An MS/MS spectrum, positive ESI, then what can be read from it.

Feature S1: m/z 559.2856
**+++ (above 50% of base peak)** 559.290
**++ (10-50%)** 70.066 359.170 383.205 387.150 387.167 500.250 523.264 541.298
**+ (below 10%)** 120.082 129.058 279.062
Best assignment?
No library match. No confident formula. Mass differences fit 2 H2O to 523.264. Low-mass fragments fit 120.082 C8H10N+, 70.066 C4H8N+. Often a marker: 120.082 (phenylalanine immonium), 70.066 (proline immonium); isomers are possible. Elutes at 1118 s.

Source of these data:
Source given for the study: vinegar
Mass spectrometer: Agilent 5977B,  TripleTOF5600
This injection: material: commercial vinegar
Study: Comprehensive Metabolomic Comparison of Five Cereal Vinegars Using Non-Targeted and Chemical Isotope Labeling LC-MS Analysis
Keywords: GC-MS, LC-MS
Repository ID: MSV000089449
